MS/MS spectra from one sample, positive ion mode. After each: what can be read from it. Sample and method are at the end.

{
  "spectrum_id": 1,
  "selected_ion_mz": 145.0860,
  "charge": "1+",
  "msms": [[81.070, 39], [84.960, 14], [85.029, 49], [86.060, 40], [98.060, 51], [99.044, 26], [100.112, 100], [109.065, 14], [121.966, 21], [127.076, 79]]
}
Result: Composition C7H13O3+; not identified further. This scan alone may not settle the call. Much of the strong signal is not assigned to this ion. It comes off at 27 s.

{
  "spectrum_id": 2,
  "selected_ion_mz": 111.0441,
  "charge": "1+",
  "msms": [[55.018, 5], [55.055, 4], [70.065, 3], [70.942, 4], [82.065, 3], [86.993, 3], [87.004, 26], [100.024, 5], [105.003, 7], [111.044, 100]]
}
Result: Low-mass fragments fit 55.055 C4H7+, 55.018 C3H3O+. It comes off at 28 s.

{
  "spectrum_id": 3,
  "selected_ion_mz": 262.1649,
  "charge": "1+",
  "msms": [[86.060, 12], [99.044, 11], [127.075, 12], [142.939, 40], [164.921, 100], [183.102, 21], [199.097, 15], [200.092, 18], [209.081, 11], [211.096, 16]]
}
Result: Ion formula probably C12H24NO5+. The call may need more than this one scan. Much of the strong signal is not assigned to this ion. It comes off at 30 s.

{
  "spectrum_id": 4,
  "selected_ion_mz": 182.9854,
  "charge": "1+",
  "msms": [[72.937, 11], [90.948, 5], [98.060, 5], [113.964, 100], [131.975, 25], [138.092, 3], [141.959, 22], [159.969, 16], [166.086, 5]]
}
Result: Likely inorganic or metal-containing ion. It comes off at 30 s.

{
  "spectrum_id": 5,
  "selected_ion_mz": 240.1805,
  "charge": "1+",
  "msms": [[89.060, 100, "C4H9O2+ (loss of C6H17NO3)"], [90.063, 8], [107.086, 6, "C8H11+ (loss of C2H15NO5)"], [133.086, 54], [134.090, 7], [142.939, 7], [151.097, 6, "C6H15O4+ (piece *OCCOCCOCCO)"], [177.113, 7, "C8H17O4+ (loss of C2H9NO)"], [195.123, 86, "C8H19O5+ (loss of C2H7N)"], [222.075, 5]]
}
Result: Likely 3,6,9,12-Tetraoxatetradecan-1-ol, CCOCCOCCOCCOCCO (C10H22O5, [M+NH4]+). It comes off at 30 s.
Ranked candidates for C10H22O5 [M+NH4]+: 0.71 3,6,9,12-Tetraoxatetradecan-1-ol, CCOCCOCCOCCOCCO; 0.29 other

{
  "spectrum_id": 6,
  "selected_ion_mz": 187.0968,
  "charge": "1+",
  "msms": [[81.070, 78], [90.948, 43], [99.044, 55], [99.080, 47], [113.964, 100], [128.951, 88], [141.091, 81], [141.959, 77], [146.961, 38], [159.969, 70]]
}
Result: Composition C9H15O4+; not identified further. This scan alone may not settle the call. Much of the strong signal is not assigned to this ion. It comes off at 32 s.

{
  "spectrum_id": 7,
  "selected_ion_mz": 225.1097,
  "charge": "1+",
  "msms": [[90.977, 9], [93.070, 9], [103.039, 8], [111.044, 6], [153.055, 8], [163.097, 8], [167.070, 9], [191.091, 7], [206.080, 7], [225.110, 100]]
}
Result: Composition C10H18NaO4+; not identified further. Another ion of the same compound would help confirm this. It comes off at 32 s.

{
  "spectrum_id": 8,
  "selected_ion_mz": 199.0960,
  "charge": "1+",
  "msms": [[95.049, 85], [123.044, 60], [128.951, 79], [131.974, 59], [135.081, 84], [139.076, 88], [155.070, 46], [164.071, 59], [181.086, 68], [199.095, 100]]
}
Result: Mass differences fit H2O to 181.086, C2H4O2 to 139.076, CH2O2 + H2O to 135.081. Low-mass fragments fit 155.070 C8H11O3+, 139.076 C8H11O2+, 135.081 C9H11O+, 123.044 C7H7O2+, 95.049 C6H7O+. It comes off at 35 s.

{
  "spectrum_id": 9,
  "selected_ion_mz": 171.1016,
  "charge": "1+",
  "msms": [[95.049, 42, "C6H7O+ (loss of C3H8O2)"], [97.065, 25, "C6H9O+ (loss of C3H6O2)"], [100.112, 100], [109.065, 20, "C7H9O+ (loss of C2H6O2)"], [111.081, 70, "C7H11O+ (loss of C2H4O2)"], [125.060, 21, "C7H9O2+ (loss of C2H6O)"], [130.967, 44], [142.147, 29], [148.977, 44], [153.091, 70, "C9H13O2+ (loss of H2O)"]]
}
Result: Likely formula C9H14O3 ([M+H]+, ion C9H15O3+). It comes off at 35 s.
Ranked candidates for C9H14O3 [M+H]+: 0.12 4-hydroxybut-2-enyl 2-methylbut-2-enoate, CC=C(C)C(=O)OCC=CCO; 0.05 4-hydroxybut-2-enyl 3-methylbut-2-enoate, CC(C)=CC(=O)OCC=CCO; 0.83 other

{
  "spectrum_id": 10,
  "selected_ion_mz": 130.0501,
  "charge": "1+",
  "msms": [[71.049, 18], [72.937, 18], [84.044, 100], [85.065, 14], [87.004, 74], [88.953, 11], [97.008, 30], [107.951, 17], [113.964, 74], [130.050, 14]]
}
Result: Likely formula C5H7NO3 ([M+H]+, ion C5H8NO3+). Much of the strong signal is not assigned to this ion. It comes off at 35 s.

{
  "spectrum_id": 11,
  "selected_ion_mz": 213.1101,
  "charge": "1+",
  "msms": [[87.044, 32, "C4H7O2+ (loss of C5H11NaO2)"], [88.076, 31], [89.060, 53, "C4H9O2+ (loss of C5H9NaO2)"], [125.060, 65, "C7H9O2+ (loss of C2H9NaO2)"], [131.071, 31, "C6H11O3+ (loss of C3H7NaO)"], [149.060, 29], [151.039, 70], [165.055, 25], [195.123, 32], [213.110, 100, "C9H18NaO4+ (precursor)"]]
}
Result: Ion formula probably C9H18NaO4+. The call may need more than this one scan. It comes off at 36 s.

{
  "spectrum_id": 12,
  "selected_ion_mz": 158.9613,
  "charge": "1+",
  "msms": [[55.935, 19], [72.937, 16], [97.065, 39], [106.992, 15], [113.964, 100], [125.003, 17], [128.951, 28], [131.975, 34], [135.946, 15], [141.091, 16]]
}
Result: Likely inorganic or metal-containing ion. It comes off at 37 s.

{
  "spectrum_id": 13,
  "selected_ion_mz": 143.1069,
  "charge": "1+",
  "msms": [[55.055, 14, "C4H7+ (loss of C4H8O2)"], [71.049, 100, "C4H7O+ (loss of C4H8O)"], [84.960, 43], [85.065, 56, "C5H9O+ (loss of C3H6O)"], [97.101, 27, "C7H13+ (loss of CH2O2)"], [100.112, 18], [107.086, 63, "C8H11+ (loss of 2 H2O)"], [114.115, 23], [125.096, 42, "C8H13O+ (loss of H2O)"], [143.107, 16, "C8H15O2+ (precursor)"]]
}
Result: Likely formula C8H14O2 ([M+H]+, ion C8H15O2+). It comes off at 41 s.

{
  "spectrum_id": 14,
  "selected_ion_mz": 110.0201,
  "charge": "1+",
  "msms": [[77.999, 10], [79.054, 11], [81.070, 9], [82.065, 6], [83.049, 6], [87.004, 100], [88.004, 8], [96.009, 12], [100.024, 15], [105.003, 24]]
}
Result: Reads as magnesium adduct ion (MgC2H4N3O+). It comes off at 42 s.

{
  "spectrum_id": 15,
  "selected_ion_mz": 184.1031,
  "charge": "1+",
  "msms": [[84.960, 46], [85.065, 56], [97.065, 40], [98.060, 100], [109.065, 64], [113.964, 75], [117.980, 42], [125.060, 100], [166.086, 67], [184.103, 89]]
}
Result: Unknown. It comes off at 44 s.

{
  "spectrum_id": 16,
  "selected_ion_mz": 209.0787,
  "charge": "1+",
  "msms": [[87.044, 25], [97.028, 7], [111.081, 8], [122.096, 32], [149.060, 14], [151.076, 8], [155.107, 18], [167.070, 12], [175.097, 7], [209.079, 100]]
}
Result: Low-mass fragments fit 111.081 C7H11O+, 97.028 C5H5O2+, 87.044 C4H7O2+. It comes off at 49 s.

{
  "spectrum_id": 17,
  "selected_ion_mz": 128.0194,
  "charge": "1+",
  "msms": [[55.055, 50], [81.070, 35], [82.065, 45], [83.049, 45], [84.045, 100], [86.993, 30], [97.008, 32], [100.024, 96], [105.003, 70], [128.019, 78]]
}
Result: Reads as magnesium adduct ion (MgC3H6NO3+). This scan alone may not settle the call. It comes off at 51 s.

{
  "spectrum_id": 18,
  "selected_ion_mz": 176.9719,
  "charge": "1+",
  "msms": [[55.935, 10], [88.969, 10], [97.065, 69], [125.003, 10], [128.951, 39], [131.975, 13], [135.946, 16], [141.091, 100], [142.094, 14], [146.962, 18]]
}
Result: Likely inorganic or metal-containing ion. It comes off at 52 s.

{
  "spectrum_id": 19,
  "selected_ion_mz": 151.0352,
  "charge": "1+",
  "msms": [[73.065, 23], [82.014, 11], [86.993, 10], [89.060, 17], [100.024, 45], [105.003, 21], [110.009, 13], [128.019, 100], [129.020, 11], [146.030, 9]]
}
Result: Reads as magnesium adduct ion (MgC5H7N2O2+). It comes off at 52 s.

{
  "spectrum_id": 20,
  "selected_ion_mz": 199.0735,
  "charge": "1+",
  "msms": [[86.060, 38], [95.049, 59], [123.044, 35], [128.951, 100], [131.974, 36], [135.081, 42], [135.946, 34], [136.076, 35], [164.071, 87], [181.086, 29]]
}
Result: Reads as calcium adduct ion (CaC5H16N2O2Na+). This scan alone may not settle the call. It comes off at 53 s.

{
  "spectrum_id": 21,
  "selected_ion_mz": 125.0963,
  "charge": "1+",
  "msms": [[55.055, 43, "C4H7+ (loss of C4H6O)"], [69.034, 18, "C4H5O+ (loss of C4H8)"], [79.054, 18, "C6H7+ (loss of C2H6O)"], [81.070, 14, "C6H9+ (loss of C2H4O)"], [83.049, 47, "C5H7O+ (loss of C3H6)"], [83.086, 12, "C6H11+ (loss of C2H2O)"], [84.960, 100], [102.970, 18], [107.086, 77, "C8H11+ (loss of H2O)"], [125.096, 57, "C8H13O+ (precursor)"]]
}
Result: Likely formula C8H12O ([M+H]+, ion C8H13O+). Class: Organooxygen compounds. It comes off at 54 s.
Ranked candidates for C8H12O [M+H]+: 0.04 3,5-Dimethyl-2-cyclohexen-1-one, CC1=CC(=O)CC(C)C1; 0.04 3,4-dimethylcyclohex-2-en-1-one, CC1=CC(=O)CCC1C; 0.04 2,5-dimethylcyclohex-2-en-1-one, CC1=CCC(C)CC1=O; 0.88 other

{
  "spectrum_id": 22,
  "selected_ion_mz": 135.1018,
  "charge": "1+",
  "msms": [[55.935, 6], [72.937, 4], [73.065, 100, "C4H9O+ (piece *CCOCC)"], [74.068, 6], [79.054, 5], [89.060, 16, "C4H9O2+ (loss of C2H6O)"], [90.948, 4], [91.054, 20]]
}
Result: Likely 2-(2-Ethoxyethoxy)ethanol, CCOCCOCCO (C6H14O3, [M+H]+). Class: Organooxygen compounds. This scan alone may not settle the call. It comes off at 55 s.
Ranked candidates for C6H14O3 [M+H]+: 0.77 2-(2-Ethoxyethoxy)ethanol, CCOCCOCCO; 0.23 other

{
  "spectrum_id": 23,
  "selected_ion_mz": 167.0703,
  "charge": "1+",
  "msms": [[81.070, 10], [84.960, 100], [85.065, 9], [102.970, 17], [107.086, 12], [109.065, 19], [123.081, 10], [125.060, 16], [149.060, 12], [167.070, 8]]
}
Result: Likely formula C9H10O3 ([M+H]+, ion C9H11O3+). Much of the strong signal is not assigned to this ion. It comes off at 55 s.

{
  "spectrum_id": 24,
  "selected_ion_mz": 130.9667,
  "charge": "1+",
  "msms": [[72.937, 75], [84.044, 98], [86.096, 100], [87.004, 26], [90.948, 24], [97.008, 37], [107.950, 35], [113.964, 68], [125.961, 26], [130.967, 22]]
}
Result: Reads as iron adduct ion (FeC2H5NO2+). It comes off at 56 s.

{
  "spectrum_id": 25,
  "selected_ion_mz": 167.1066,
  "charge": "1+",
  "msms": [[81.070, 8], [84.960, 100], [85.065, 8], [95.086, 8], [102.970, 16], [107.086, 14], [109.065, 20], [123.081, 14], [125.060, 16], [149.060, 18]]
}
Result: Likely formula C10H14O2 ([M+H]+, ion C10H15O2+). Much of the strong signal is not assigned to this ion. It comes off at 57 s.

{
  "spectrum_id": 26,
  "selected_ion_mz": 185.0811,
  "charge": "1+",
  "msms": [[84.960, 21], [85.065, 28, "C5H9O+ (loss of C4H4O3)"], [107.086, 19, "C8H11+ (loss of CH2O4)"], [109.065, 26, "C7H9O+ (loss of C2H4O3)"], [114.956, 17], [117.980, 20], [125.060, 100, "C7H9O2+ (loss of C2H4O2)"], [149.060, 18, "C9H9O2+ (loss of 2 H2O)"], [163.940, 18], [167.070, 23, "C9H11O3+ (loss of H2O)"]]
}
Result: Likely formula C9H12O4 ([M+H]+, ion C9H13O4+). It comes off at 57 s.

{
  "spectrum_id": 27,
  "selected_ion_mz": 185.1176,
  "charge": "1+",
  "msms": [[84.960, 18], [85.065, 35, "C5H9O+ (loss of C5H8O2)"], [107.086, 17, "C8H11+ (loss of C2H6O3)"], [109.065, 31, "C7H9O+ (loss of C3H8O2)"], [114.956, 17], [117.980, 21], [125.060, 100, "C7H9O2+ (loss of C3H8O)"], [139.076, 20, "C8H11O2+ (loss of C2H6O)"], [151.075, 18, "C9H11O2+ (loss of CH6O)"], [163.940, 18]]
}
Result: Likely formula C10H16O3 ([M+H]+, ion C10H17O3+). It comes off at 59 s.

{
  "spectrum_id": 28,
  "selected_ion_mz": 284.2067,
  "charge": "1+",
  "msms": [[80.948, 7], [89.060, 100, "C4H9O2+ (loss of C8H21NO4)"], [133.086, 74, "C6H13O3+ (loss of C6H17NO3)"], [134.090, 7], [164.921, 13], [177.112, 17], [239.149, 96, "C10H23O6+ (loss of C2H7N)"], [239.195, 7], [240.152, 15], [279.200, 6]]
}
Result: Likely formula C12H26O6 ([M+NH4]+, ion C12H30NO6+). Class: Organooxygen compounds. This scan alone may not settle the call. It comes off at 59 s.
Ranked candidates for C12H26O6 [M+NH4]+: 0.13 3,6,9,12,15-Pentaoxaheptadecan-1-ol, CCOCCOCCOCCOCCOCCO; 0.87 other

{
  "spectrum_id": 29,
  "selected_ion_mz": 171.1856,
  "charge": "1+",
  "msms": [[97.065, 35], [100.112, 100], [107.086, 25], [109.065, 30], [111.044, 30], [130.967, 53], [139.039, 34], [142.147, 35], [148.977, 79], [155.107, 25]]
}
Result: Likely formula C10H22N2 ([M+H]+, ion C10H23N2+). Much of the strong signal is not assigned to this ion. It comes off at 60 s.

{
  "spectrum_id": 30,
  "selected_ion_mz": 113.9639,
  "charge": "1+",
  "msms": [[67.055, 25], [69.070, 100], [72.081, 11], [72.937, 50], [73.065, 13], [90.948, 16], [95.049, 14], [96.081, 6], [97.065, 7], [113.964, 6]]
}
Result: Unassigned. It comes off at 63 s.

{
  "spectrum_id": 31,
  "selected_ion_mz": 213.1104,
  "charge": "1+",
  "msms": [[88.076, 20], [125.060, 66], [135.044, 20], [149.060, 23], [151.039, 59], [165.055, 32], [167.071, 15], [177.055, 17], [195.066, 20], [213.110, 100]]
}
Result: Ion formula probably C9H18NaO4+. The call may need more than this one scan. It comes off at 63 s.

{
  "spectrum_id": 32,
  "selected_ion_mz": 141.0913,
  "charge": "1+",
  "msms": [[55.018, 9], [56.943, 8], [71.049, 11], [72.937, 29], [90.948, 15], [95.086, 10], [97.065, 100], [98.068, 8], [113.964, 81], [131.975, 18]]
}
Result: Composition C8H13O2+; not identified further. Much of the strong signal is not assigned to this ion. It comes off at 64 s.

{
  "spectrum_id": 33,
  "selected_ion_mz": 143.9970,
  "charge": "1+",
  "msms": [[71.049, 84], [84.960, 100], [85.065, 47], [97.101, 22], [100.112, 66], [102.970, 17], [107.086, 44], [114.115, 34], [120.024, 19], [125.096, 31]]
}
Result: No annotation. It comes off at 65 s.

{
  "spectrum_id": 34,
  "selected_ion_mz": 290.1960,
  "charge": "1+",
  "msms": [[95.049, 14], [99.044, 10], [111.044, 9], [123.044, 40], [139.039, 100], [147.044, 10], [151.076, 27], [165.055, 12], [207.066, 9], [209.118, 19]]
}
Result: Low-mass fragments fit 99.044 C5H7O2+. It comes off at 65 s.

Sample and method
Species: Homo sapiens
MS platform: Q Exactive
Study design: Pilot test of skin swab samples from people analysed by untargeted LC-MS/MS.
Preparation in this study: Swab extracts dissolved in methanol:water (50:50); 5 ul injection; Q Exactive Thermo mass spectrometer, LC-MS/MS.
Sample: method: Q Exactive, LC-MS/MS; material: skin swab; extract: methanol:water (50:50)
Project: CMI Loreal pilot swab samples test
Tags: skin
